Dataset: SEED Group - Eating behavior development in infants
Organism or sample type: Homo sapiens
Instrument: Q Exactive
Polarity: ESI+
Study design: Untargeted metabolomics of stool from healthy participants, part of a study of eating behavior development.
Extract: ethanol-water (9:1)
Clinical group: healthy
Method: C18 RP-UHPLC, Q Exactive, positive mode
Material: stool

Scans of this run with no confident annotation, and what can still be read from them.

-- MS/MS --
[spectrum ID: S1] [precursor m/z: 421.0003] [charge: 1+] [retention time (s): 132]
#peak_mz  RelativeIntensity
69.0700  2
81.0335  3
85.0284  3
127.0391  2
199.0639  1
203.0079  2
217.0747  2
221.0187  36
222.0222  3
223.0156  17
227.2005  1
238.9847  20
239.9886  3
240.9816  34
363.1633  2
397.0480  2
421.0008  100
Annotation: Best ion formula, uncertain: C12H19Cl3NaO8+. The selected precursor is its M+2 isotope peak.

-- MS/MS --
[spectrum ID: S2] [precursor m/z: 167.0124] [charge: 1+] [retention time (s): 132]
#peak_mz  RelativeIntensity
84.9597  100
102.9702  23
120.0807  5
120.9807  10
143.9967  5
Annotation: Likely calcium adduct ion: CaC5H7N2O2+.

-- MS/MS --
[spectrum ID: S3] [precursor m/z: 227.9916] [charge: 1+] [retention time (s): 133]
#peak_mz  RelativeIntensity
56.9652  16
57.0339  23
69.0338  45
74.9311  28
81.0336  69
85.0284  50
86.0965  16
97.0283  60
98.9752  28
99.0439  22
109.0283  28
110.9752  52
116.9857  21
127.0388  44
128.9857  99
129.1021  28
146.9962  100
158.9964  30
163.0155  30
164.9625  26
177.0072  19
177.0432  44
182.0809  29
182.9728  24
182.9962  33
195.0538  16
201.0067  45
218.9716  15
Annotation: No confident match or formula.

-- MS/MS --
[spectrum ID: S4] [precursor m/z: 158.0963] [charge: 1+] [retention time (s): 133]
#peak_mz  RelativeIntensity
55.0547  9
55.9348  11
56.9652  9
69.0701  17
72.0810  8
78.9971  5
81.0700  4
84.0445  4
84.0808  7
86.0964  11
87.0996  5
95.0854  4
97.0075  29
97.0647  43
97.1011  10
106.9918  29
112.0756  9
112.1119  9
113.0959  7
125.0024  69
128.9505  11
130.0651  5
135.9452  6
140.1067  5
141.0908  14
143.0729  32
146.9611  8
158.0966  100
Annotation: Best ion formula, uncertain: C11H12N+. May be an in-source fragment.

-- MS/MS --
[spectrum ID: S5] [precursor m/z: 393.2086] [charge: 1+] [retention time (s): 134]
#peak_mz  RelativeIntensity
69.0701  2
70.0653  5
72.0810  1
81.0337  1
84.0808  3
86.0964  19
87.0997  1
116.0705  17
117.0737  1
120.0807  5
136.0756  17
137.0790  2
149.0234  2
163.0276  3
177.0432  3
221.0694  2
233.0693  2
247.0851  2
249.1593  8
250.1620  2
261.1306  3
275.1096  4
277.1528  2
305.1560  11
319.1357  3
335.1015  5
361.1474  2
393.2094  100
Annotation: Low-mass fragments fit 120.0807 C8H10N+, 116.0705 C5H10NO2+, 86.0964 C5H12N+, 84.0808 C5H10N+, 81.0337 C5H5O+, 72.0810 C4H10N+, 70.0653 C4H8N+, 69.0701 C5H9+. Commonly read as 120.0807 (phenylalanine immonium), 86.0964 (leucine or isoleucine immonium), 70.0653 (proline immonium), though other structures fit.

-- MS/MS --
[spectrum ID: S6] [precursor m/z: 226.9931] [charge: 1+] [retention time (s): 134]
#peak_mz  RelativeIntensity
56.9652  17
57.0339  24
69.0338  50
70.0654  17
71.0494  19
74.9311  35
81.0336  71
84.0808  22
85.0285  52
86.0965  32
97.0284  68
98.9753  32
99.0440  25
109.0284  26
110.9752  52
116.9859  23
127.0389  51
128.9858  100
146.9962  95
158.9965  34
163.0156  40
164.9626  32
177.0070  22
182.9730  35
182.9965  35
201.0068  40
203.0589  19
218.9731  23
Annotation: Not annotated.

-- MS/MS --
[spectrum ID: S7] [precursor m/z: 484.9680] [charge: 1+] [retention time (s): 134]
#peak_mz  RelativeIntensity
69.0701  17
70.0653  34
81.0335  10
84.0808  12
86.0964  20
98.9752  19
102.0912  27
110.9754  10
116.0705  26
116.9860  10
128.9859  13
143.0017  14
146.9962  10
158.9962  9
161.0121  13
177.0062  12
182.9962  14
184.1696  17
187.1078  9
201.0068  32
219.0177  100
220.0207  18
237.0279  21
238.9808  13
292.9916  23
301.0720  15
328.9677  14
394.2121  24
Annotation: Low-mass fragments fit 116.0705 C5H10NO2+, 86.0964 C5H12N+, 84.0808 C5H10N+, 81.0335 C5H5O+, 70.0653 C4H8N+, 69.0701 C5H9+. Commonly read as 86.0964 (leucine or isoleucine immonium), 70.0653 (proline immonium), though other structures fit.

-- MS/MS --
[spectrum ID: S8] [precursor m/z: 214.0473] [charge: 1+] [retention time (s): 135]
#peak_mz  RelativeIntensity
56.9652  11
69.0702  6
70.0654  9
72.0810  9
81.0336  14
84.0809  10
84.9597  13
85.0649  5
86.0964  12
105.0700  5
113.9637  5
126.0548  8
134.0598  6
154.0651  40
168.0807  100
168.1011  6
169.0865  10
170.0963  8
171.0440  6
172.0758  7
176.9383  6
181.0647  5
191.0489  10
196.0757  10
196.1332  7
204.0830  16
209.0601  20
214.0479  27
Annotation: Best ion formula, uncertain: C10H9NNaO3+. Another ion of the same compound would help confirm this. Some main peaks are unassigned, so the spectrum may be mixed.

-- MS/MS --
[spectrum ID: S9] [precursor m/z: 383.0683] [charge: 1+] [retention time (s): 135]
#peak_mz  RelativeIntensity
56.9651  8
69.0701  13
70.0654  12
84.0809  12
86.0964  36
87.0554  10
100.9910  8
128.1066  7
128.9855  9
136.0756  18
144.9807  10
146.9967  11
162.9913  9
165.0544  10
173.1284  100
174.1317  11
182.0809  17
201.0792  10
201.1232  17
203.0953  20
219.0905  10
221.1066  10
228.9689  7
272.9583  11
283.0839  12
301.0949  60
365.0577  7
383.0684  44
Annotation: Low-mass fragments fit 87.0554 C3H7N2O+, 86.0964 C5H12N+, 84.0809 C5H10N+, 70.0654 C4H8N+, 69.0701 C5H9+. Commonly read as 86.0964 (leucine or isoleucine immonium), though other structures fit. Candidate ion formulas, none certain: C11H19N4O7S2+ (96% of fragment height).

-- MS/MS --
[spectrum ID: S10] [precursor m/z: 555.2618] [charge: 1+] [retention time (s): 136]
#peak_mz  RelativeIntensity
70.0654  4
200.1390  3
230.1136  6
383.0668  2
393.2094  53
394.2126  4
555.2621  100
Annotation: Likely formula C22H44O14 ([M+Na]+, ion C22H44NaO14+).
Assigned peaks: 393.2094: C16H34NaO9+ loss of C6H10O5 | 555.2621: C22H44NaO14+ (precursor)
Candidates for C22H44O14 [M+Na]+, with the chance of each: OCCOCCOCCOCCOCCOCCOCCOCCOC1OC(CO)C(O)C(O)C1O (in silico): 0.18 | other: 0.82

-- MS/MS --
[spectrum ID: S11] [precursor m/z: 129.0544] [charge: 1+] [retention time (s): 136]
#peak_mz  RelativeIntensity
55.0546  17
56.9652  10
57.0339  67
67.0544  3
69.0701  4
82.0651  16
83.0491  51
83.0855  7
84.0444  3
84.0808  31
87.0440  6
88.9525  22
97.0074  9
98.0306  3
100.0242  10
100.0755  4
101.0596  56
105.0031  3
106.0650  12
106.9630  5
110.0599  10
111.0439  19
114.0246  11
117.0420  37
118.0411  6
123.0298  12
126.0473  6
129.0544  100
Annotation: Losses from the precursor: H2O to 111.0439, CO to 101.0596, CH2O2 to 83.0491, C2H2O3 to 55.0546. Low-mass fragments fit 106.0650 C7H8N+, 87.0440 C4H7O2+, 84.0444 C4H6NO+, 83.0491 C5H7O+, 69.0701 C5H9+, 67.0544 C5H7+, 57.0339 C3H5O+, 55.0546 C4H7+.

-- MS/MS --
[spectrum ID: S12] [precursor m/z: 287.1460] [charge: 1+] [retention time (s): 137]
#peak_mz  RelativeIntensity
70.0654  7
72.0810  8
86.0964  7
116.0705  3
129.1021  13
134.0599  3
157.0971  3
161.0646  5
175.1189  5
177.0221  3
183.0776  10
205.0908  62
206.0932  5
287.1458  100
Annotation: Low-mass fragments fit 86.0964 C5H12N+, 72.0810 C4H10N+, 70.0654 C4H8N+.

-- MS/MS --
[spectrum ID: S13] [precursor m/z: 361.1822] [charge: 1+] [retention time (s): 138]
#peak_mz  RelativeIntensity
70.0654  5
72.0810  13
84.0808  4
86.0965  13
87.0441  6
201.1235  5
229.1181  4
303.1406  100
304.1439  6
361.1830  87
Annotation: Low-mass fragments fit 87.0441 C4H7O2+, 86.0965 C5H12N+, 72.0810 C4H10N+, 70.0654 C4H8N+.

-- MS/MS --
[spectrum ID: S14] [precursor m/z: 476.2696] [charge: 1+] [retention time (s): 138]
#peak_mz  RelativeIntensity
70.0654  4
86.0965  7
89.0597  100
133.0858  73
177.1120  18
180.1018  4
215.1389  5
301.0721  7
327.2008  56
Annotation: Likely formula C19H38O12 ([M+NH4]+, ion C19H42NO12+).
Assigned peaks: 89.0597: C4H9O2+ | 177.1120: C8H17O4+ | 180.1018: C10H14NO2+ | 327.2008: C14H31O8+ loss of C5H11NO4
Candidates for C19H38O12 [M+NH4]+, with the chance of each: OCCOCCOCCOCCOCCOCCOCCOC1OCC(O)C(O)C1O (in silico): 0.14 | OCCOCCOCCOCCOCCOCCOCCOC1OC(CO)C(O)C1O (in silico): 0.03 | other: 0.83

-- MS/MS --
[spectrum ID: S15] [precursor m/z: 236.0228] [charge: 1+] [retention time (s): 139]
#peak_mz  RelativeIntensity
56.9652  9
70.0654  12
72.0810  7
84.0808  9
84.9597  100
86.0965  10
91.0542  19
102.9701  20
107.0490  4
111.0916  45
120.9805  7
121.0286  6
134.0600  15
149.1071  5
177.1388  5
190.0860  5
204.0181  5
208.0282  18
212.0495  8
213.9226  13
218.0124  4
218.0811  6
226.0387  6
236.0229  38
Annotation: Losses from the precursor: CO to 208.0282. Low-mass fragments fit 91.0542 C7H7+, 84.0808 C5H10N+, 70.0654 C4H8N+. Commonly read as 91.0542 (benzyl or tropylium), though other structures fit.

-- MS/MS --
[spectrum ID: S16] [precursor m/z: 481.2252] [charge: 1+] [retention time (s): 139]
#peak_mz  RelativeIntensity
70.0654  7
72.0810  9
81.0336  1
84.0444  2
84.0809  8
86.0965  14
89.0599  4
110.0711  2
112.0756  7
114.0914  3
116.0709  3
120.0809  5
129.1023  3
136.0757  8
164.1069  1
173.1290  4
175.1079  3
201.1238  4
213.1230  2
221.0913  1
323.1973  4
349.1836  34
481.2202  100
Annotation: Losses from the precursor: C5H8O4 to 349.1836. Low-mass fragments fit 136.0757 C8H10NO+, 129.1023 C6H13N2O+, 120.0809 C8H10N+, 116.0709 C5H10NO2+, 114.0914 C6H12NO+, 110.0711 C5H8N3+, 89.0599 C4H9O2+, 86.0965 C5H12N+, 84.0809 C5H10N+, 72.0810 C4H10N+, 70.0654 C4H8N+. Commonly read as 136.0757 (tyrosine immonium), 86.0965 (leucine or isoleucine immonium), 84.0809 (lysine or pipecolate immonium), though other structures fit.

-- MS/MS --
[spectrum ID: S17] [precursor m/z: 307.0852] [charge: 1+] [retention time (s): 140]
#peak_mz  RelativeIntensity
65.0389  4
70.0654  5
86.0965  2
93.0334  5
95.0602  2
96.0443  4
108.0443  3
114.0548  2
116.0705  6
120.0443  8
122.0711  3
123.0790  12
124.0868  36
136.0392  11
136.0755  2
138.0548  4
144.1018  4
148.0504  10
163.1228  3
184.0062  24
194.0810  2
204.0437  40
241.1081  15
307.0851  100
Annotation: [M+H]+ of C13H14N4O3S, probably Cc1cc(C)nc(NS(=O)(=O)c2ccc(NC=O)cc2)n1. Class: Benzene and substituted derivatives.
Assigned peaks: 65.0389: C5H5+ | 70.0654: C4H8N+ | 93.0334: C6H5O+ | 95.0602: C5H7N2+ | 96.0443: C5H6NO+ | 108.0443: C6H6NO+ loss of C7H9N3O2S | 114.0548: C5H8NO2+ loss of C8H7N3OS | 116.0705: C5H10NO2+ loss of C8H5N3OS | 120.0443: C7H6NO+ (piece *c1ccc(NC=O)cc1) | 122.0711: C6H8N3+ (piece *Nc1nc(C)cc(C)n1) | 123.0790: C6H9N3+• | 124.0868: C6H10N3+ (piece *Nc1nc(C)cc(C)n1) | 136.0392: C7H6NO2+ loss of C6H9N3OS | 136.0755: C8H10NO+ loss of C5H5N3O2S | 138.0548: C7H8NO2+ loss of C6H7N3OS | 148.0504: C7H6N3O+ loss of C6H9NO2S | 163.1228: C10H15N2+ loss of C3N2O3S | 184.0062: C7H6NO3S+ (piece *S(=O)(=O)c1ccc(NC=O)cc1) | 194.0810: C10H12NO3+ loss of C3H3N3S | 204.0437: C6H10N3O3S+ loss of C7H5N | 241.1081: C13H13N4O+ loss of H2O2S | 307.0851: C13H15N4O3S+ (precursor)
Candidates for C13H14N4O3S [M+H]+, with the chance of each: Cc1cc(C)nc(NS(=O)(=O)c2ccc(NC=O)cc2)n1: 0.72 | other: 0.28

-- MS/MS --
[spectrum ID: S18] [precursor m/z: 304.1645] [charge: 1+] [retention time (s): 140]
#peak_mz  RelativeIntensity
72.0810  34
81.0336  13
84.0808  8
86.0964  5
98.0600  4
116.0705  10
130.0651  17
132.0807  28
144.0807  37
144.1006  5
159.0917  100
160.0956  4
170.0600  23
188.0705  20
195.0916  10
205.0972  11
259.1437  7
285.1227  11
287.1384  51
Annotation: [M+H]+ of C16H21N3O3; probably Val-trp, CC(C)C(N)C(=O)NC(Cc1c[nH]c2ccccc12)C(=O)O or a near isomer.
Assigned peaks: 72.0810: C4H10N+ | 81.0336: C5H5O+ | 84.0808: C5H10N+ | 86.0964: C5H12N+ | 98.0600: C5H8NO+ | 116.0705: C5H10NO2+ loss of C11H12N2O | 130.0651: C9H8N+ loss of C7H14N2O3 | 132.0807: C9H10N+ loss of C7H12N2O3 | 144.0807: C10H10N+ loss of C6H12N2O3 | 159.0917: C10H11N2+ loss of C6H11NO3 | 170.0600: C11H8NO+ loss of C5H14N2O2 | 188.0705: C11H10NO2+ loss of C5H12N2O | 195.0916: C13H11N2+ loss of C3H11NO3 | 205.0972: C11H13N2O2+ loss of C5H9NO | 259.1437: C15H19N2O2+ loss of CH3NO | 287.1384: C16H19N2O3+ loss of NH3
Candidates for C16H21N3O3 [M+H]+, with the chance of each: Val-trp, CC(C)C(N)C(=O)NC(Cc1c[nH]c2ccccc12)C(=O)O: 0.72 | tryptophylvaline, CC(C)C(NC(=O)C(N)Cc1c[nH]c2ccccc12)C(=O)O: 0.04 | 2-(2-aminopentanoylamino)-3-(1H-indol-3-yl)propanoic acid, CCCC(N)C(=O)NC(Cc1c[nH]c2ccccc12)C(=O)O: 0.03 | other: 0.21

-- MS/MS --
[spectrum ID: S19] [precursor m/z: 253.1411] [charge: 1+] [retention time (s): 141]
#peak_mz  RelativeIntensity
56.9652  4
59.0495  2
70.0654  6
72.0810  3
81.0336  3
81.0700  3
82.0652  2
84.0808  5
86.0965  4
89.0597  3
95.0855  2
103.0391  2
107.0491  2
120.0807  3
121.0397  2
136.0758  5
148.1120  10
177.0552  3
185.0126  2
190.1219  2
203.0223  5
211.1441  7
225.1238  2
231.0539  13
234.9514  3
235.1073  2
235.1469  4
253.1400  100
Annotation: Low-mass fragments fit 148.1120 C10H14N+, 120.0807 C8H10N+, 103.0391 C4H7O3+, 95.0855 C7H11+, 89.0597 C4H9O2+, 86.0965 C5H12N+, 84.0808 C5H10N+, 82.0652 C5H8N+, 81.0700 C6H9+, 72.0810 C4H10N+, 70.0654 C4H8N+, 59.0495 C3H7O+. Commonly read as 120.0807 (phenylalanine immonium), 89.0597 (polyethylene glycol unit), 86.0965 (leucine or isoleucine immonium), though other structures fit.
